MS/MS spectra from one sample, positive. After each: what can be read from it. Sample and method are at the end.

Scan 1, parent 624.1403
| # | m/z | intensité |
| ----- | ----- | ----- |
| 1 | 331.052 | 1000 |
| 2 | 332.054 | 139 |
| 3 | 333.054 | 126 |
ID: Candidate ion formulas, none certain: C25H32NNaO14P+ (score 0.10, explains 100%). Observed at 1.8 min.

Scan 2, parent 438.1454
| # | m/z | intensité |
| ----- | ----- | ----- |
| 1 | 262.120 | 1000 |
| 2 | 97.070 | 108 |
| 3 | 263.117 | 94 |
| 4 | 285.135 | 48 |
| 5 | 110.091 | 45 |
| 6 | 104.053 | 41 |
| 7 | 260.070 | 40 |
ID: Candidate ion formulas, none certain: C23H24N3O4S+ (score 0.14, explains 71%). Observed at 5.8 min.

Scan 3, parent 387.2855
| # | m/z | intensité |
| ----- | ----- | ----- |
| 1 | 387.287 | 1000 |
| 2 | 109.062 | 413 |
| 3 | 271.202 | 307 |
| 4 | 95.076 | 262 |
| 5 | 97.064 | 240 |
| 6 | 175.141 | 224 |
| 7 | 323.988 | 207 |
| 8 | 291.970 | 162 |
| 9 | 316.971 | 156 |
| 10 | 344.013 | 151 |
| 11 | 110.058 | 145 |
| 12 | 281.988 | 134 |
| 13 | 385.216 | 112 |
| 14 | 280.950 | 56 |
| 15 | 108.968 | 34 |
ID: Fragments: 271.202 C19H27O+, 97.064 C6H9O+. Best ion formula, uncertain: C25H39O3+. Some main peaks are unassigned, so the spectrum may be mixed. Observed at 2.0 min.

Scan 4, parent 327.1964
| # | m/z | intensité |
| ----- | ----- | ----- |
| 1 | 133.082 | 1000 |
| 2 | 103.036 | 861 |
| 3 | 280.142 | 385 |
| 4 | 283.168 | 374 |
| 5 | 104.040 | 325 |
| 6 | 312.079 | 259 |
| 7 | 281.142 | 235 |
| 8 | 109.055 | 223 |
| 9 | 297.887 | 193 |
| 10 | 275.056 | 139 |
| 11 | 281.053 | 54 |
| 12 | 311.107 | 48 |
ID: Best ion formula, uncertain: C14H31O8+. A better scan would help confirm this. Some main peaks are unassigned, so the spectrum may be mixed. Observed at 5.5 min.

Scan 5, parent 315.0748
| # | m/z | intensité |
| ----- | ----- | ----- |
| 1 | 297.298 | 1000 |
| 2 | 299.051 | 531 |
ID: Ion formula C10H16N2NaO8+; adduct and structure open. Another ion of the same compound would help confirm this. Observed at 0.7 min.

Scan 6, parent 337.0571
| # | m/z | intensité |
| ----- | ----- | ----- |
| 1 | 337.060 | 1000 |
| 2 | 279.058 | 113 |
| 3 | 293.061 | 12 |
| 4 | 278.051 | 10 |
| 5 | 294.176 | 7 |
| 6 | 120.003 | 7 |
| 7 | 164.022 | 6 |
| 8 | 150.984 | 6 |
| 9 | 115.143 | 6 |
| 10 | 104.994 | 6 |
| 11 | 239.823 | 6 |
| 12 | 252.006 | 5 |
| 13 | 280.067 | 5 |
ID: Candidate ion formulas, none certain: C10H20NaO7P2+ (score 0.17, explains 66%). Observed at 1.5 min.

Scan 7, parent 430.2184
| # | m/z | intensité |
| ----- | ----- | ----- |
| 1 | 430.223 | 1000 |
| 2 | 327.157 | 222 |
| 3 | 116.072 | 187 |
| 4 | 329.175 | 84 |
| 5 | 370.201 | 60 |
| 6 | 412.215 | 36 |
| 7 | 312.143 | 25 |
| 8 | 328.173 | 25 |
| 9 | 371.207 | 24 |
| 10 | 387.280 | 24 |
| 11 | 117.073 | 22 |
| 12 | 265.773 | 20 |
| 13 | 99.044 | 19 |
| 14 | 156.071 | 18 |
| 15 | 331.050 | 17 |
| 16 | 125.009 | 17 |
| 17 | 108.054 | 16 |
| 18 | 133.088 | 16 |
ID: Peaks explained: 370.201 C22H28NO4+, 329.175 C20H25O4+, 327.157 C20H23O4+. Best ion formula, uncertain: C24H32NO6+. Observed at 6.4 min.

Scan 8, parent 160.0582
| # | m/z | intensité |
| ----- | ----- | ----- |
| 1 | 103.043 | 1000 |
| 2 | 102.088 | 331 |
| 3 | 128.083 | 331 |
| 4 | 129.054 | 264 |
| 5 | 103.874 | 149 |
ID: Best ion formula, uncertain: C6H10NO4+. A better scan would help confirm this. Some main peaks are unassigned, so the spectrum may be mixed. Observed at 1.5 min.

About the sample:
Source: Homo sapiens
Instrument: micrOTOF-Q II
Study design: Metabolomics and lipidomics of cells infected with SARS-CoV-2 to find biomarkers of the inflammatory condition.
Method: HPLC-MS, micrOTOF-Q II
Study: Study on the metabolomics and lipidomics approach of cells infected by SARS-CoV-2 virus (Brazil)
